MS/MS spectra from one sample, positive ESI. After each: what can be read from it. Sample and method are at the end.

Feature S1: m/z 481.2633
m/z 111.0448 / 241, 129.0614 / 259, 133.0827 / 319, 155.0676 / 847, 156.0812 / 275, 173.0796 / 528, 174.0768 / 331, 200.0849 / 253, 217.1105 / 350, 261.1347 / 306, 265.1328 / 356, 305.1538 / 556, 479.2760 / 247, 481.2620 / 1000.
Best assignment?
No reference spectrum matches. Formula: undetermined. Fragments with one fitting formula: 156.0812 C11H10N+, 111.0448 C6H7O2+. Eluted at 3.7 min.

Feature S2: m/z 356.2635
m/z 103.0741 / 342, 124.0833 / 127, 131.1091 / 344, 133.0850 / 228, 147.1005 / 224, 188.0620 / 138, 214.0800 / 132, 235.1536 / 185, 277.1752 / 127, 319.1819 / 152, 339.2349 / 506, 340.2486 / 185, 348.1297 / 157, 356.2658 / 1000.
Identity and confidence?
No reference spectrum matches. Formula: undetermined. Eluted at 3.7 min.

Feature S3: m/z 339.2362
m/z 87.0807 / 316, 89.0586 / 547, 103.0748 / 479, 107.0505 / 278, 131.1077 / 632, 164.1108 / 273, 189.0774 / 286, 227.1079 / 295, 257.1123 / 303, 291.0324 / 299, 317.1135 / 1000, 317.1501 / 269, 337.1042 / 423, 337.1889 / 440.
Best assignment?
Tentative composition C16H35O7+. This spectrum alone may not be enough to confirm it. Much of the strong signal is not assigned to this ion. Eluted at 3.7 min.

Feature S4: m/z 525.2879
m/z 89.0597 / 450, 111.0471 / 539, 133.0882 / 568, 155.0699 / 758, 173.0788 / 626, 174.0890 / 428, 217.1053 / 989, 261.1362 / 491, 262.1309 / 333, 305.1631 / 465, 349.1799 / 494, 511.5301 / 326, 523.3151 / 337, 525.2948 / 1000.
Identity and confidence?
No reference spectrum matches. Formula: undetermined. Fragments with one fitting formula: 89.0597 C4H9O2+. Eluted at 3.8 min.

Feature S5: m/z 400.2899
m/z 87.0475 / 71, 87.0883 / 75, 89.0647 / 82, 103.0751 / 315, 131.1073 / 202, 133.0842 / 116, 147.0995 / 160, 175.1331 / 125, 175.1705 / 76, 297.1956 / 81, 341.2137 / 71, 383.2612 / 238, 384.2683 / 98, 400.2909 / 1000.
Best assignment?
Tentative composition C18H42NO8+. Another ion of the same compound would help confirm this. Eluted at 3.8 min.

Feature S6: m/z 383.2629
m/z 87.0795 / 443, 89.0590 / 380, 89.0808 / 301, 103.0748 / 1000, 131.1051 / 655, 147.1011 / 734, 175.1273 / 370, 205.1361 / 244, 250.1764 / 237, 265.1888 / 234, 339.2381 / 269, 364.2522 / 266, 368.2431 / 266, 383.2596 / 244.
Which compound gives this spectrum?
Likely formula C18H38O8 ([M+H]+, ion C18H39O8+). Much of the strong signal is not assigned to this ion. Eluted at 3.8 min.

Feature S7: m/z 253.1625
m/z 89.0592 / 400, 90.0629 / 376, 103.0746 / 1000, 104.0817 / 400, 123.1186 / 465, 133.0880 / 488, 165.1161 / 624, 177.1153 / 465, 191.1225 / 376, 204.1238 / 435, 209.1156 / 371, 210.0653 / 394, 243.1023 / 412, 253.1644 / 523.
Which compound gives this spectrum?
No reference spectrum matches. Formula: undetermined. Fragments with one fitting formula: 104.0817 C3H10N3O+, 89.0592 C4H9O2+. Eluted at 3.8 min.

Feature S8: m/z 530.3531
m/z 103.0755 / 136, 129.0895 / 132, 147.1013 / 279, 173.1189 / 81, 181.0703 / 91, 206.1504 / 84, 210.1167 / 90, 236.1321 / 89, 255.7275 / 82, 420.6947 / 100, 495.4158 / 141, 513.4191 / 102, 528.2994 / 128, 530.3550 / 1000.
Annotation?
Tentative composition C24H52NO11+. Another ion of the same compound would help confirm this. Eluted at 3.9 min.

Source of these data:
Source: Homo sapiens
MS platform: maXis
Clinical group: healthy
Method: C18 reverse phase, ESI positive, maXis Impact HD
Extract: ethanol-water (1:1)
Material: skin swab, pinky finger
Title: Forensic study, swabs of hands and objects, 80 volunteers.
